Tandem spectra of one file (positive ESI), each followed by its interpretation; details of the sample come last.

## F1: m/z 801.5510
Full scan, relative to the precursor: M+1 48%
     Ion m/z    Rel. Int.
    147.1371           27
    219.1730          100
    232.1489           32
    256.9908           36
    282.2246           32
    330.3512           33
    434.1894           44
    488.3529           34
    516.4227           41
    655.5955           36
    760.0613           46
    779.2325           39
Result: Main product ions: 516.4227 C29H58NO6+, 434.1894 C33H24N+, 219.1730 C15H23O+, 147.1371 C8H19O2+. [M+NH4]+ of C48H69N3O6; best candidate, uncertain: Irganox 3114, CC(C)(C)c1cc(Cn2c(=O)n(Cc3cc(C(C)(C)C)c(O)c(C(C)(C)C)c3)c(=O)n(Cc3cc(C(C)(C)C)c(O)c(C(C)(C)C)c3)c2=O)cc(C(C)(C)C)c1O. Some main peaks are unassigned, so the spectrum may be mixed. RT = 15.4 min CE 25.

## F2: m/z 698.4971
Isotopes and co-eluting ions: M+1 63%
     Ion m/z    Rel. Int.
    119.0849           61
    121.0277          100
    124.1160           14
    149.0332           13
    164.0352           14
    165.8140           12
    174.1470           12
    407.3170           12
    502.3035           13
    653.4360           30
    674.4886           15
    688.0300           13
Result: Precursor loses C2H7N to 653.4360. Formula: undetermined. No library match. RT = 15.7 min CE 25.

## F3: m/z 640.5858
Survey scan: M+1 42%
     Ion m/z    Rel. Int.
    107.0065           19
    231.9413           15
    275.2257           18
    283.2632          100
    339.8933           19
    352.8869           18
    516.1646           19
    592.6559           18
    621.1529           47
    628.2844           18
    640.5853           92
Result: Tentative composition C39H78NO5+. RT = 15.9 min CE 25.

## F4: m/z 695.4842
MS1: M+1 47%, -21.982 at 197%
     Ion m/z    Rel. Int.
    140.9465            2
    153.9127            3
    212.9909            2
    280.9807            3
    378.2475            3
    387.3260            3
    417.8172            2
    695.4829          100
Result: Composition C41H68NaO7+; not identified further. Another ion of the same compound would help confirm this. RT = 18.8 min CE 25.

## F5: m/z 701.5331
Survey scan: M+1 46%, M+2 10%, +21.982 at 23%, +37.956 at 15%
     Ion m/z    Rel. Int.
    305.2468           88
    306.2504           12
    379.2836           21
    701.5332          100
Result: C43H73O7+; most likely C43H72O7 as [M+H]+. No structure assigned. Likely class: Glycerolipids. Confidence 0.98. RT = 19.4 min CE 25.
Ranked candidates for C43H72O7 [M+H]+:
CCCCCc1oc(CCCCCCCCC(=O)OCC(CO)OC(=O)CCCCCCCCc2oc(CCCCC)c(C)c2C)c(C)c1C 19%
CCCCCc1oc(CCCCCCCCC(=O)OCC(CO)OC(=O)CCCCCCCCCCc2oc(CCC)c(C)c2C)c(C)c1C 5%
CCCCCc1oc(CCCCCCCCC(=O)OC(CO)COC(=O)CCCCCCCCCCc2oc(CCC)c(C)c2C)c(C)c1C 4%
not listed 72%

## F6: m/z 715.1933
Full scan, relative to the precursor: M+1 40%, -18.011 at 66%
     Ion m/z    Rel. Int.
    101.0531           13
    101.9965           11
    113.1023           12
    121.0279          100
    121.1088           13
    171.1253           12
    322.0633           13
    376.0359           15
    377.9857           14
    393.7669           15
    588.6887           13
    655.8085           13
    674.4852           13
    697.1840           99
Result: Candidate ion formulas, none certain: C28H40KN2O17+ 0.36. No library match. RT = 21.4 min CE 25.

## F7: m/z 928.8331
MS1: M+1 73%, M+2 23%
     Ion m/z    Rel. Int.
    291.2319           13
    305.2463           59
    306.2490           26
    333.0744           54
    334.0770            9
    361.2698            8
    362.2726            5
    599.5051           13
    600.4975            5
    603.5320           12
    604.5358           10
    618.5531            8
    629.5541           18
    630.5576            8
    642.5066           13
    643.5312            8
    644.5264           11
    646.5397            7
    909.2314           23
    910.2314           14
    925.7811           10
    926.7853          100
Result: Tentative composition C59H110NO6+. A better scan would help confirm this. RT = 27.5 min CE 25.

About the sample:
Organism or sample type: Hevea guianensis
Acquired on: Thermo LTQ XL
Study design: Latex lipidomes of six Hevea species and varieties were compared to find lipid differences that may underlie latex properties. H. brasiliensis was compared with related Hevea species, using three biological replicates per sample.
This injection: method: positive mode, reversed phase C18; material: latex; chromatography: Reversed phase; CERI L-column3 C18 Metal-Free column (100 x 2mm, 2µm)
Study: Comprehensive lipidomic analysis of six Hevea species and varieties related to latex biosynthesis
